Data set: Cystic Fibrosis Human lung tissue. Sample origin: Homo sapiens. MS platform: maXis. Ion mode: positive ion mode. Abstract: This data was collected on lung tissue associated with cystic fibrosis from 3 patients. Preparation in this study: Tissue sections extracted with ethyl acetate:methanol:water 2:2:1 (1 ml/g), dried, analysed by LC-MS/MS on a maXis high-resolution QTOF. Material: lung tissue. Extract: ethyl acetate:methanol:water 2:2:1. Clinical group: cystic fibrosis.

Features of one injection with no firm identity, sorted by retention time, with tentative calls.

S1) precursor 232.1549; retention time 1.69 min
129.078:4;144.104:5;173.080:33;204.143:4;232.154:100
Best ion formula, uncertain: C11H22NO4+.
Annotated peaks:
144.104 = C7H14NO2+ (loss of C4H8O2)
173.080 = C8H13O4+ (loss of C3H9N)
232.154 = C11H22NO4+ (precursor)

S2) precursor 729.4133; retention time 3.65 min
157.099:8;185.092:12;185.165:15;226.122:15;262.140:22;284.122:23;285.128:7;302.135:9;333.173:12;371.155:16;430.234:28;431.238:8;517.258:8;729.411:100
Ion C32H57N8O11+, likely [M+H]+ of C32H56N8O11; structure open.
Candidates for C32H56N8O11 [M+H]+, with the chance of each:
30% CC(C)CC(NC(=O)C(N)C(C)C)C(=O)NC(CO)C(=O)N1CCCC1C(=O)NC(C)C(=O)NC(CC(=O)O)C(=O)NC(CCCCN)C(=O)O
3% CCC(C)C(NC(=O)C(N)C(C)C)C(=O)NC(CO)C(=O)N1CCCC1C(=O)NC(C)C(=O)NC(CC(=O)O)C(=O)NC(CCCCN)C(=O)O (in silico)
67% something else
Annotated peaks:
157.099 = C7H13N2O2+
185.165 = C10H21N2O+
226.122 = C15H16NO+
729.411 = C32H57N8O11+ (precursor)

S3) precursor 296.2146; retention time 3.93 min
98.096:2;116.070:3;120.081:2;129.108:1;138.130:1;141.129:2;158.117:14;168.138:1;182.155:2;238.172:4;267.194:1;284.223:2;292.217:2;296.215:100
Low-mass fragments fit 120.081 C8H10N+, 98.096 C6H12N+.

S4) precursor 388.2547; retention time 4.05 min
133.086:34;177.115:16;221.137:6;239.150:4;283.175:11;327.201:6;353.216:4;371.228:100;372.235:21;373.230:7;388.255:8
Likely Octaethylene glycol, OCCOCCOCCOCCOCCOCCOCCOCCO (C16H34O9, [M+NH4]+). Class: Organooxygen compounds.
Candidates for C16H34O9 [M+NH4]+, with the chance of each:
89% Octaethylene glycol, OCCOCCOCCOCCOCCOCCOCCOCCO
11% something else
Annotated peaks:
133.086 = C6H13O3+ from *CCOCCOCCO
239.150 = C10H23O6+ from *OCCOCCOCCOCCOCCO
283.175 = C12H27O7+ from *OCCOCCOCCOCCOCCOCCO
327.201 = C14H31O8+ from *OCCOCCOCCOCCOCCOCCOCCO
353.216 = C16H33O8+ (loss of H2O + NH3)
371.228 = C16H35O9+ (loss of NH3)
388.255 = C16H38NO9+ (precursor)

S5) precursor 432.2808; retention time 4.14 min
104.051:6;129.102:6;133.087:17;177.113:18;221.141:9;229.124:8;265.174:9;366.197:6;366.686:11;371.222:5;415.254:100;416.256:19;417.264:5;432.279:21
Likely Nonaethylene glycol, OCCOCCOCCOCCOCCOCCOCCOCCOCCO (C18H38O10, [M+NH4]+).
Candidates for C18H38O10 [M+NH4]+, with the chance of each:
83% Nonaethylene glycol, OCCOCCOCCOCCOCCOCCOCCOCCOCCO
17% something else
Annotated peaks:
133.087 = C6H13O3+ from *CCOCCOCCO
177.113 = C8H17O4+ from *CCOCCOCCOCCO
229.124 = C15H17O2+
415.254 = C18H39O10+ (loss of NH3)
432.279 = C18H42NO10+ (precursor)

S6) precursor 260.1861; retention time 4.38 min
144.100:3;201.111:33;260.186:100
Ion formula C13H26NO4+; adduct and structure open.
Annotated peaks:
201.111 = C10H17O4+ (loss of C3H9N)
260.186 = C13H26NO4+ (precursor)

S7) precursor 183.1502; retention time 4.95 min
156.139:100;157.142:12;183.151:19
Ion formula C10H19N2O+; adduct and structure open.
Annotated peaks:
156.139 = C9H18NO+ (loss of HCN)
183.151 = C10H19N2O+ (precursor)

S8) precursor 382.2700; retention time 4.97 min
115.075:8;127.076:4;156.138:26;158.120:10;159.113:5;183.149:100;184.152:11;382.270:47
Formula candidates: C20H36N3O4+ (78% of fragment height).
